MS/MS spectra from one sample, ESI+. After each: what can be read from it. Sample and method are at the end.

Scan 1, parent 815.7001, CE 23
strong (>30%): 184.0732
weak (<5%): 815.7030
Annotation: Ion C47H96N2O6P+, likely [M+H]+ of C47H95N2O6P; structure open. Observed at 8.9 min.
Assigned peaks: 184.0732: C5H15NO4P+ | 815.7030: precursor

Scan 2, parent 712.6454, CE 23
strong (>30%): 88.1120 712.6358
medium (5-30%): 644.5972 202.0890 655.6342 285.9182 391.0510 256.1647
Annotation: Formula candidates: C43H86NO6+ (score 0.33, explains 47%). Observed at 8.9 min.

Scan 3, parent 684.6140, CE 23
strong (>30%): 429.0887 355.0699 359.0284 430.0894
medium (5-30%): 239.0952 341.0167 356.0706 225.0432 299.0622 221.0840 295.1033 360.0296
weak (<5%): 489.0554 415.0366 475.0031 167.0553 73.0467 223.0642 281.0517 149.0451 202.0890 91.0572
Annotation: Likely siloxane background ion. The spectrum may be mixed. Observed at 8.9 min.

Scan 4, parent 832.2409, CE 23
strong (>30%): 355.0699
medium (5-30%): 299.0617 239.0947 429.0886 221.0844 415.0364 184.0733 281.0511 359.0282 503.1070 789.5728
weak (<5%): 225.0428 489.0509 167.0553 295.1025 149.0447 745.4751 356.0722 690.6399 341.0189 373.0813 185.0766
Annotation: Likely siloxane background ion. Observed at 8.9 min.

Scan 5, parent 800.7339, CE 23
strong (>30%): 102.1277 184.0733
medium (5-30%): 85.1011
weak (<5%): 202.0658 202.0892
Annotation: No confident match or formula. Observed at 8.9 min.

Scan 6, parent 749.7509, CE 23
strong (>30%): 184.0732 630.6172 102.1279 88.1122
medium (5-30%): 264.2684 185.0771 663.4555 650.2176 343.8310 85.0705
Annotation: Not annotated. Observed at 8.9 min.

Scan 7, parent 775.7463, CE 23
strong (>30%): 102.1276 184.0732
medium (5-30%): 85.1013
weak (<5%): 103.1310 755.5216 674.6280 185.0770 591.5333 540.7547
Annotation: Unassigned. Observed at 8.9 min.

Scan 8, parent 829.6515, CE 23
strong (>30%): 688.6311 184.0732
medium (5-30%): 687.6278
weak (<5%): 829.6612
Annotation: Ion formula C47H91NO8P+; adduct and structure open. The selected precursor is its M+1 isotope peak. Observed at 8.9 min.

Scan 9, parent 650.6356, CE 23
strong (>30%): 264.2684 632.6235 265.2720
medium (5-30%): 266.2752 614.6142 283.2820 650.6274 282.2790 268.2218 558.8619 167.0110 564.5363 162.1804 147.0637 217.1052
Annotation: Best ion formula, uncertain: C42H82NO3+. The selected precursor is its M+2 isotope peak. Observed at 8.9 min.

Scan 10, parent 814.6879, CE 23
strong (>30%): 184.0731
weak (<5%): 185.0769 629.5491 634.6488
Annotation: Lipid SM 42:2;O2 (C47H93N2O6P, [M+H]+); chains and positions are not fixed. The selected precursor is its M+1 isotope peak. Observed at 8.9 min.

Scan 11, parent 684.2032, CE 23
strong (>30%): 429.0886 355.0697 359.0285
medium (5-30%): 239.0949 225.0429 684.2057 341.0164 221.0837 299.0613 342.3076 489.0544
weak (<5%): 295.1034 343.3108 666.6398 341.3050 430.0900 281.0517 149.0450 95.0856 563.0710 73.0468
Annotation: Likely siloxane background ion. Observed at 8.9 min.

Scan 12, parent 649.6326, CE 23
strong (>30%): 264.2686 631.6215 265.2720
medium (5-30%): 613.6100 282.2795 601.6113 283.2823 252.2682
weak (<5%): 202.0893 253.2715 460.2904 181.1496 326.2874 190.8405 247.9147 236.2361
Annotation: Ion formula C42H82NO3+; adduct and structure open. The selected precursor is its M+1 isotope peak. Observed at 8.9 min.

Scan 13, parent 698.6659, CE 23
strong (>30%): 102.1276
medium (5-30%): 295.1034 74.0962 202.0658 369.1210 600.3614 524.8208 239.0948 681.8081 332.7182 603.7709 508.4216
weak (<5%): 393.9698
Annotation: Tentatively the lipid Cer 43:0;O4 (C43H87NO5, [M+H]+). A better scan would help confirm this. Observed at 8.9 min.
Assigned peaks: 74.0962: C4H12N+ | 102.1276: C6H16N+

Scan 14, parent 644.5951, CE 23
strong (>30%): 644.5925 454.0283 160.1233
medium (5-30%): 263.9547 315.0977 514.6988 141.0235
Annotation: Ion formula C40H79NNaO3+; adduct and structure open. Another ion of the same compound would help confirm this. Observed at 8.9 min.

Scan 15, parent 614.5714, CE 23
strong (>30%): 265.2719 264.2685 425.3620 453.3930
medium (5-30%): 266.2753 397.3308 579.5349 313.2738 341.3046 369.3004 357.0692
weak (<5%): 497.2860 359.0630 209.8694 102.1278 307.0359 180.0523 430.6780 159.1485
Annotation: Best ion formula, uncertain: C37H76NO5+. Much of the strong signal is not assigned to this ion. Observed at 8.9 min.

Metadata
Organism: Homo sapiens
MS platform: Thermo Orbitrap Exploris 240
Strain: HFF-hTERT fibroblasts
Time: 48 hours post infection
Material: cultured fibroblast cells
Treatment: mock infection
Run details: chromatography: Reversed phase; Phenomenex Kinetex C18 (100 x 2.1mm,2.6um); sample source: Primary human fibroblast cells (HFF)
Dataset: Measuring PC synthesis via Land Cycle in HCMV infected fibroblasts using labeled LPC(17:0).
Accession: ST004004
